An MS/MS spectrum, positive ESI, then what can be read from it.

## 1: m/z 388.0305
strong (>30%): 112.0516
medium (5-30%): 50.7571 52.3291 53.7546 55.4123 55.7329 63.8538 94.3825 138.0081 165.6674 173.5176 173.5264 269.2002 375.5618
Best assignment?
Likely 2'-deoxycytidine 5'-diphosphate, Nc1ccn(C2CC(O)C(COP(=O)(O)OP(=O)(O)O)O2)c(=O)n1 (C9H15N3O10P2, [M+H]+). (p = 0.71). Eluted at 2.3 min.
Chance of each structure for C9H15N3O10P2 [M+H]+: 71% 2'-deoxycytidine 5'-diphosphate, Nc1ccn(C2CC(O)C(COP(=O)(O)OP(=O)(O)O)O2)c(=O)n1; 11% 2'-Deoxycytidine 3',5'-diphosphate, Nc1ccn(C2CC(OP(=O)(O)O)C(COP(=O)(O)O)O2)c(=O)n1; 18% other
Assigned peaks: m/z 112.0516 C4H6N3O+ (piece *n1ccc(N)nc1=O)

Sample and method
Mass spectrometer: Thermo Fusion
Sample: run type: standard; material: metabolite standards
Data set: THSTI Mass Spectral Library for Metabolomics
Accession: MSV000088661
